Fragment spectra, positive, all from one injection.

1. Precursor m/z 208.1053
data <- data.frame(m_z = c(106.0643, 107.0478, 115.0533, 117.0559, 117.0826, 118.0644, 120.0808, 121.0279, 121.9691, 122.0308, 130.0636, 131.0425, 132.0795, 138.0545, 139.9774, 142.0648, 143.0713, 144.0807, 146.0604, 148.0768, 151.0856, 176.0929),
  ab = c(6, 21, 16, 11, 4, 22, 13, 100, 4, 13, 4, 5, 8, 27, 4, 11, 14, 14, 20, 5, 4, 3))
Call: Ranked ion formulas (unconfirmed): C10H14N3O2+ (score 0.22, explains 81%). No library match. RT = 97 s

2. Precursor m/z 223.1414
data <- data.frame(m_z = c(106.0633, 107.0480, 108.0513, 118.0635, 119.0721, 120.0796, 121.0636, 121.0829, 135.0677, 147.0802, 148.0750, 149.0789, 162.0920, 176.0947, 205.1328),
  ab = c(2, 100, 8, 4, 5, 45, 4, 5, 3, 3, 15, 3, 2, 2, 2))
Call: Ranked ion formulas (unconfirmed): C12H19N2O2+ (score 0.81, explains 86%). If C12H19N2O2+: assigned ions: 148.0750 C9H10NO+, 121.0636 C8H9O+, 120.0796 C8H10N+, 118.0635 C8H8N+, 107.0480 C7H7O+. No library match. RT = 98 s

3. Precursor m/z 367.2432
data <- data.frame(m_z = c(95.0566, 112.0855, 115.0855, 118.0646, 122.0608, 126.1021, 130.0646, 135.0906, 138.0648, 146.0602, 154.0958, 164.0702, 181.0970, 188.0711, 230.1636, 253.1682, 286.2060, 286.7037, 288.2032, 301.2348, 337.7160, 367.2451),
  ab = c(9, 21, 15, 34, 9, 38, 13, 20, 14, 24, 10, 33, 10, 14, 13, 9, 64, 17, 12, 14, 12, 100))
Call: Low-mass fragments fit 115.0855 C5H11N2O+. No formula scored well. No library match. RT = 119 s

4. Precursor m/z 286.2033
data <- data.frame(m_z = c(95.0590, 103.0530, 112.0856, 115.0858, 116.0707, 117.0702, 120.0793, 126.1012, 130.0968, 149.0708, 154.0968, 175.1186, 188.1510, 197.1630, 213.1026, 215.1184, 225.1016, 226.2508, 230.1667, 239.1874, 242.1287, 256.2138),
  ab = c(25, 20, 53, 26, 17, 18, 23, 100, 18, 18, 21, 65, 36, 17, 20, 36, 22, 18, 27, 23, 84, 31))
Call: Low-mass fragments fit 116.0707 C5H10NO2+. No formula scored well. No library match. RT = 158 s

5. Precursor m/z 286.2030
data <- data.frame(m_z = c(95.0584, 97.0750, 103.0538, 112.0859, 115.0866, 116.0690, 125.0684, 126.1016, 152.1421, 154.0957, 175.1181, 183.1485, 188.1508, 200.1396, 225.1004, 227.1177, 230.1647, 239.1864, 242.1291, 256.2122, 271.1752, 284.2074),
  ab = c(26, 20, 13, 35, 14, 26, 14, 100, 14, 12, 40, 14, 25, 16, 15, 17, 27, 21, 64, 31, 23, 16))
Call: Low-mass fragments fit 116.0690 C5H10NO2+. No formula scored well. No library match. RT = 158 s

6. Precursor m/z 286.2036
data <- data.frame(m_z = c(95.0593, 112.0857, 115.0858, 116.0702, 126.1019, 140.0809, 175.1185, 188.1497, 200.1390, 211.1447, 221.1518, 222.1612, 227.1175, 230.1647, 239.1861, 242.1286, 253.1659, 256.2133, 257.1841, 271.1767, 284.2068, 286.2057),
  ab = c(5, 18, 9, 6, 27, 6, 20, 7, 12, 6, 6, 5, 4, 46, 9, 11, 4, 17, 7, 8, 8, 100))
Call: Low-mass fragments fit 116.0702 C5H10NO2+. No formula scored well. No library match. RT = 160 s

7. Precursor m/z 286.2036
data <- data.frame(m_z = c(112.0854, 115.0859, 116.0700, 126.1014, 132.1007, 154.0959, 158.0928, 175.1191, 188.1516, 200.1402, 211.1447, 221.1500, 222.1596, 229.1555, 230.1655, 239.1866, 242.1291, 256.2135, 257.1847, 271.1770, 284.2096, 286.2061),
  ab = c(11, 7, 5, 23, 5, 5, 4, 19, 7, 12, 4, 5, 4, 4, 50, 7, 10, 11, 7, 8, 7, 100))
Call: Low-mass fragments fit 116.0700 C5H10NO2+. No formula scored well. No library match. RT = 161 s

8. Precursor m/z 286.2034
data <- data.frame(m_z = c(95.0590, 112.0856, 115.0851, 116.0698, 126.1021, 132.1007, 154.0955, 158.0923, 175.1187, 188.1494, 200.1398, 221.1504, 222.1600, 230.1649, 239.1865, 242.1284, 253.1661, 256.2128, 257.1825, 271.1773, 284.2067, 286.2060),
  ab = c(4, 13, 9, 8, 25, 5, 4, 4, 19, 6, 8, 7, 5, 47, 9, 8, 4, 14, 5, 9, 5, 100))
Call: Low-mass fragments fit 116.0698 C5H10NO2+. No formula scored well. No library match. RT = 162 s

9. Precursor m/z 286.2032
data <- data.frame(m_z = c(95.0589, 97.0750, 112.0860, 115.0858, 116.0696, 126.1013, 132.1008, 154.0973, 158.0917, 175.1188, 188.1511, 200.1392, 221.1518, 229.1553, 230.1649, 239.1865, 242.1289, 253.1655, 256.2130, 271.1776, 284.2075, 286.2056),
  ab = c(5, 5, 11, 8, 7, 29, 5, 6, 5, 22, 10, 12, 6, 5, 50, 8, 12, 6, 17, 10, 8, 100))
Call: Low-mass fragments fit 116.0696 C5H10NO2+. No formula scored well. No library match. RT = 164 s

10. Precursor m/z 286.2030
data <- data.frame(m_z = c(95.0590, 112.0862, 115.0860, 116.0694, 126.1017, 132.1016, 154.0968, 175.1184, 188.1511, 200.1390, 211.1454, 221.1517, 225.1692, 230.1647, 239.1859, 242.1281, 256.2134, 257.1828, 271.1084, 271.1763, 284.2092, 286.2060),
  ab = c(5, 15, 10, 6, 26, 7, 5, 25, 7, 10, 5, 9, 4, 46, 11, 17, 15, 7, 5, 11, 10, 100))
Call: Low-mass fragments fit 116.0694 C5H10NO2+. No formula scored well. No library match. RT = 166 s

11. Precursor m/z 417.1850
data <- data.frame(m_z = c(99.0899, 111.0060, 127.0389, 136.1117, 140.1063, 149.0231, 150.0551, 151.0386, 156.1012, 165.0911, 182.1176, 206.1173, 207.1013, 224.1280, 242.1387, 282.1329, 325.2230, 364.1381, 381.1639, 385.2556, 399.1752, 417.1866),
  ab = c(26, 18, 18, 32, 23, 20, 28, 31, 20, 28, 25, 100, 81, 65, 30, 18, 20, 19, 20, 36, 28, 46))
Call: Ion formula probably C18H29N2O9+. RT = 199 s.
Annotated peaks: 99.0899 = C5H11N2+ | 111.0060 = C5H3O3+ | 127.0389 = C6H7O3+ | 136.1117 = C9H14N+ | 140.1063 = C8H14NO+ | 149.0231 = C8H5O3+ | 150.0551 = C8H8NO2+ | 151.0386 = C8H7O3+ | 156.1012 = C8H14NO2+ | 165.0911 = C10H13O2+ | 182.1176 = C10H16NO2+ | 206.1173 = C12H16NO2+ | 207.1013 = C12H15O3+ | 224.1280 = C12H18NO3+ | 242.1387 = C12H20NO4+ | 282.1329 = C14H20NO5+ | 364.1381 = C18H22NO7+ (2 H2O + NH3 lost) | 381.1639 = C18H25N2O7+ (2 H2O lost) | 399.1752 = C18H27N2O8+ (H2O lost) | 417.1866 = C18H29N2O9+ (precursor)

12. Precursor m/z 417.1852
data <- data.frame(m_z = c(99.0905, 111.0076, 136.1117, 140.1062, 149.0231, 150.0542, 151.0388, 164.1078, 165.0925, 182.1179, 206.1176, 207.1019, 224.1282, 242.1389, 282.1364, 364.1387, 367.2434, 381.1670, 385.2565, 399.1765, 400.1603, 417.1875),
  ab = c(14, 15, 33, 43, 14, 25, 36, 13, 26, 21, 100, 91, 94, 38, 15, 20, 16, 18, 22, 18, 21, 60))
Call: Ion formula probably C18H29N2O9+. RT = 199 s.
Annotated peaks: 99.0905 = C5H11N2+ | 111.0076 = C5H3O3+ | 136.1117 = C9H14N+ | 140.1062 = C8H14NO+ | 149.0231 = C8H5O3+ | 150.0542 = C8H8NO2+ | 151.0388 = C8H7O3+ | 164.1078 = C10H14NO+ | 182.1179 = C10H16NO2+ | 206.1176 = C12H16NO2+ | 207.1019 = C12H15O3+ | 224.1282 = C12H18NO3+ | 242.1389 = C12H20NO4+ | 364.1387 = C18H22NO7+ (2 H2O + NH3 lost) | 381.1670 = C18H25N2O7+ (2 H2O lost) | 399.1765 = C18H27N2O8+ (H2O lost) | 400.1603 = C18H26NO9+ (NH3 lost) | 417.1875 = C18H29N2O9+ (precursor)

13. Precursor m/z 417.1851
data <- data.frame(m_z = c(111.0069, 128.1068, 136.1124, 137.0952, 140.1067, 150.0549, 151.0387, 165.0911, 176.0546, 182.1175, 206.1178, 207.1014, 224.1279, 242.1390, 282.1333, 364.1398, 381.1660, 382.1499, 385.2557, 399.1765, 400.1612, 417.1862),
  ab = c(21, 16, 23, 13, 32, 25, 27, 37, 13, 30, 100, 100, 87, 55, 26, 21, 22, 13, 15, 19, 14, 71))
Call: Ion formula probably C18H29N2O9+. RT = 200 s.
Annotated peaks: 111.0069 = C5H3O3+ | 128.1068 = C7H14NO+ | 136.1124 = C9H14N+ | 137.0952 = C9H13O+ | 140.1067 = C8H14NO+ | 150.0549 = C8H8NO2+ | 151.0387 = C8H7O3+ | 165.0911 = C10H13O2+ | 176.0546 = C6H10NO5+ | 182.1175 = C10H16NO2+ | 206.1178 = C12H16NO2+ | 207.1014 = C12H15O3+ | 224.1279 = C12H18NO3+ | 242.1390 = C12H20NO4+ | 282.1333 = C14H20NO5+ | 364.1398 = C18H22NO7+ (2 H2O + NH3 lost) | 381.1660 = C18H25N2O7+ (2 H2O lost) | 382.1499 = C18H24NO8+ (H2O + NH3 lost) | 399.1765 = C18H27N2O8+ (H2O lost) | 400.1612 = C18H26NO9+ (NH3 lost) | 417.1862 = C18H29N2O9+ (precursor)

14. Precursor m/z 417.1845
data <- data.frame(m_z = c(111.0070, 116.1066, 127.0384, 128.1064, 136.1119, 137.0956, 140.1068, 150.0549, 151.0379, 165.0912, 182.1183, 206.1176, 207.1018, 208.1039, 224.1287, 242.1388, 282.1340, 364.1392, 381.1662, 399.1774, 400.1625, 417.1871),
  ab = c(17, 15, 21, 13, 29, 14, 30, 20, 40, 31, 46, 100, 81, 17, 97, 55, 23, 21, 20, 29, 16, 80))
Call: Ion formula probably C18H29N2O9+. RT = 201 s.
Annotated peaks: 111.0070 = C5H3O3+ | 116.1066 = C6H14NO+ | 127.0384 = C6H7O3+ | 128.1064 = C7H14NO+ | 136.1119 = C9H14N+ | 137.0956 = C9H13O+ | 140.1068 = C8H14NO+ | 150.0549 = C8H8NO2+ | 151.0379 = C8H7O3+ | 165.0912 = C10H13O2+ | 182.1183 = C10H16NO2+ | 206.1176 = C12H16NO2+ | 207.1018 = C12H15O3+ | 224.1287 = C12H18NO3+ | 242.1388 = C12H20NO4+ | 282.1340 = C14H20NO5+ | 364.1392 = C18H22NO7+ (2 H2O + NH3 lost) | 381.1662 = C18H25N2O7+ (2 H2O lost) | 399.1774 = C18H27N2O8+ (H2O lost) | 400.1625 = C18H26NO9+ (NH3 lost) | 417.1871 = C18H29N2O9+ (precursor)

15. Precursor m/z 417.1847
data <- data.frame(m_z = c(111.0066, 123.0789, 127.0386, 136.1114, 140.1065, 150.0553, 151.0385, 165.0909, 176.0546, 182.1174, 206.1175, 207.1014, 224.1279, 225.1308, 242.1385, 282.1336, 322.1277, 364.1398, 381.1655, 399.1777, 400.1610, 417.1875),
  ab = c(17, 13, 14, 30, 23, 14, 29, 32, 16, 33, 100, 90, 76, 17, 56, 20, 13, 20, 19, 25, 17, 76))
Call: Ion formula probably C18H29N2O9+. RT = 202 s.
Annotated peaks: 111.0066 = C5H3O3+ | 123.0789 = C8H11O+ | 127.0386 = C6H7O3+ | 136.1114 = C9H14N+ | 140.1065 = C8H14NO+ | 150.0553 = C8H8NO2+ | 151.0385 = C8H7O3+ | 165.0909 = C10H13O2+ | 176.0546 = C6H10NO5+ | 182.1174 = C10H16NO2+ | 206.1175 = C12H16NO2+ | 207.1014 = C12H15O3+ | 224.1279 = C12H18NO3+ | 242.1385 = C12H20NO4+ | 282.1336 = C14H20NO5+ | 322.1277 = C16H20NO6+ (C2H9NO3 lost) | 364.1398 = C18H22NO7+ (2 H2O + NH3 lost) | 381.1655 = C18H25N2O7+ (2 H2O lost) | 399.1777 = C18H27N2O8+ (H2O lost) | 400.1610 = C18H26NO9+ (NH3 lost) | 417.1875 = C18H29N2O9+ (precursor)

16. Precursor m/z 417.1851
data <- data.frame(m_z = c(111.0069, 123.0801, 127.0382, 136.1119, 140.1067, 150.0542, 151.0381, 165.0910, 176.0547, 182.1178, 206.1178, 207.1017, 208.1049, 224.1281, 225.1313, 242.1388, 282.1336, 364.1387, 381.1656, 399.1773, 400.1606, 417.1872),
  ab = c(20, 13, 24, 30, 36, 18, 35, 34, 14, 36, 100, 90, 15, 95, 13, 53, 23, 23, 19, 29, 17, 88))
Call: Ion formula probably C18H29N2O9+. RT = 203 s.
Annotated peaks: 111.0069 = C5H3O3+ | 123.0801 = C8H11O+ | 127.0382 = C6H7O3+ | 136.1119 = C9H14N+ | 140.1067 = C8H14NO+ | 150.0542 = C8H8NO2+ | 151.0381 = C8H7O3+ | 165.0910 = C10H13O2+ | 176.0547 = C6H10NO5+ | 182.1178 = C10H16NO2+ | 206.1178 = C12H16NO2+ | 207.1017 = C12H15O3+ | 224.1281 = C12H18NO3+ | 242.1388 = C12H20NO4+ | 282.1336 = C14H20NO5+ | 364.1387 = C18H22NO7+ (2 H2O + NH3 lost) | 381.1656 = C18H25N2O7+ (2 H2O lost) | 399.1773 = C18H27N2O8+ (H2O lost) | 400.1606 = C18H26NO9+ (NH3 lost) | 417.1872 = C18H29N2O9+ (precursor)

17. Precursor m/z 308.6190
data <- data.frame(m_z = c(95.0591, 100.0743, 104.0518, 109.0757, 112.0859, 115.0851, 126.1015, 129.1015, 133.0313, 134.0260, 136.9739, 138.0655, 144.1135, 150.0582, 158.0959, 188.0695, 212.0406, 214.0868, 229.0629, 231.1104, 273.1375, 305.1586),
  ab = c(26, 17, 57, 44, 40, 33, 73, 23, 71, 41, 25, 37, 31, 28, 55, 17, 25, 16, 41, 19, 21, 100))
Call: No formula scored well. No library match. RT = 204 s

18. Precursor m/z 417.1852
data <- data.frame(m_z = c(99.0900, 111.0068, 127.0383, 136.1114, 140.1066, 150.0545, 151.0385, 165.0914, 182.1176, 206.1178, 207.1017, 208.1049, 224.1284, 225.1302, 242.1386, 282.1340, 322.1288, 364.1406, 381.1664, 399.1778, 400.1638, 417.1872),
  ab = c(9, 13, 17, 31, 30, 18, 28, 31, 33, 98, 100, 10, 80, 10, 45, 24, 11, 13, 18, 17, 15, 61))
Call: Ion formula probably C18H29N2O9+. RT = 205 s.
Annotated peaks: 99.0900 = C5H11N2+ | 111.0068 = C5H3O3+ | 127.0383 = C6H7O3+ | 136.1114 = C9H14N+ | 140.1066 = C8H14NO+ | 150.0545 = C8H8NO2+ | 151.0385 = C8H7O3+ | 165.0914 = C10H13O2+ | 182.1176 = C10H16NO2+ | 206.1178 = C12H16NO2+ | 207.1017 = C12H15O3+ | 224.1284 = C12H18NO3+ | 242.1386 = C12H20NO4+ | 282.1340 = C14H20NO5+ | 322.1288 = C16H20NO6+ (C2H9NO3 lost) | 364.1406 = C18H22NO7+ (2 H2O + NH3 lost) | 381.1664 = C18H25N2O7+ (2 H2O lost) | 399.1778 = C18H27N2O8+ (H2O lost) | 417.1872 = C18H29N2O9+ (precursor)

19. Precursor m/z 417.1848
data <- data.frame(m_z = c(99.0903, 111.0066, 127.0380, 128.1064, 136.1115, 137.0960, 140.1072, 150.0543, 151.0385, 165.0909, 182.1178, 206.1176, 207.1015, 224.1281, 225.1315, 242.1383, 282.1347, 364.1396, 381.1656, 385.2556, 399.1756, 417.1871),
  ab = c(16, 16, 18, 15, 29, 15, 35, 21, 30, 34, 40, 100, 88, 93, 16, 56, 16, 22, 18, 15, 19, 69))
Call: Ion formula probably C18H29N2O9+. RT = 207 s.
Annotated peaks: 99.0903 = C5H11N2+ | 111.0066 = C5H3O3+ | 127.0380 = C6H7O3+ | 128.1064 = C7H14NO+ | 136.1115 = C9H14N+ | 137.0960 = C9H13O+ | 140.1072 = C8H14NO+ | 150.0543 = C8H8NO2+ | 151.0385 = C8H7O3+ | 165.0909 = C10H13O2+ | 182.1178 = C10H16NO2+ | 206.1176 = C12H16NO2+ | 207.1015 = C12H15O3+ | 224.1281 = C12H18NO3+ | 242.1383 = C12H20NO4+ | 364.1396 = C18H22NO7+ (2 H2O + NH3 lost) | 381.1656 = C18H25N2O7+ (2 H2O lost) | 399.1756 = C18H27N2O8+ (H2O lost) | 417.1871 = C18H29N2O9+ (precursor)

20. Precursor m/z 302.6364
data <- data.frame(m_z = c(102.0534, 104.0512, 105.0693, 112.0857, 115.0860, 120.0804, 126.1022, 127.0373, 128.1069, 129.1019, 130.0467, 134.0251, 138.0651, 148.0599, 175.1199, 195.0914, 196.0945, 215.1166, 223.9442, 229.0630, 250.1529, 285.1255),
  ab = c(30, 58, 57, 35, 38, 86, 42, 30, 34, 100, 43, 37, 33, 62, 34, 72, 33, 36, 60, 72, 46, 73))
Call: Low-mass fragments fit 102.0534 C4H8NO2+. No formula scored well. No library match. RT = 208 s

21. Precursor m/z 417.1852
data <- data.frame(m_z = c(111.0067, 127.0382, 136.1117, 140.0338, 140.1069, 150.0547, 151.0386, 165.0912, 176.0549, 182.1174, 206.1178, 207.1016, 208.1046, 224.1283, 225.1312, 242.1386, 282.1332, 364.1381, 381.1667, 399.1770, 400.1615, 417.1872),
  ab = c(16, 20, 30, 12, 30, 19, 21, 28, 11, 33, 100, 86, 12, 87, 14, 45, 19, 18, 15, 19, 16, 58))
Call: Ion formula probably C18H29N2O9+. RT = 211 s.
Annotated peaks: 111.0067 = C5H3O3+ | 127.0382 = C6H7O3+ | 136.1117 = C9H14N+ | 140.0338 = C6H6NO3+ | 140.1069 = C8H14NO+ | 150.0547 = C8H8NO2+ | 151.0386 = C8H7O3+ | 165.0912 = C10H13O2+ | 176.0549 = C6H10NO5+ | 182.1174 = C10H16NO2+ | 206.1178 = C12H16NO2+ | 207.1016 = C12H15O3+ | 224.1283 = C12H18NO3+ | 242.1386 = C12H20NO4+ | 282.1332 = C14H20NO5+ | 364.1381 = C18H22NO7+ (2 H2O + NH3 lost) | 381.1667 = C18H25N2O7+ (2 H2O lost) | 399.1770 = C18H27N2O8+ (H2O lost) | 400.1615 = C18H26NO9+ (NH3 lost) | 417.1872 = C18H29N2O9+ (precursor)

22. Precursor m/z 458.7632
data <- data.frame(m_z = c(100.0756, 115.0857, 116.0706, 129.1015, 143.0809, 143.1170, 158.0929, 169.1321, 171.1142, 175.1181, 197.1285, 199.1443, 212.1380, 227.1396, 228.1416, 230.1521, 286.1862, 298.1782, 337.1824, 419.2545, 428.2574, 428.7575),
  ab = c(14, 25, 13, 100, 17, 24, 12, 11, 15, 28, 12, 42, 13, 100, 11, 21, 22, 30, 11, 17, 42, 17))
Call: Low-mass fragments fit 116.0706 C5H10NO2+, 115.0857 C5H11N2O+. No formula scored well. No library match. RT = 212 s

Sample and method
Organism or sample type: Photorhabdus or Xenorhabdus
Instrument: impact
Preparation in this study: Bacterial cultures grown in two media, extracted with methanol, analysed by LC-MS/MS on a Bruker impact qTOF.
Material: bacterial culture extract
Extract: methanol
Method: Bruker impact qTOF LC-MS/MS
Study: PhotoXeno Thai screen
Keywords: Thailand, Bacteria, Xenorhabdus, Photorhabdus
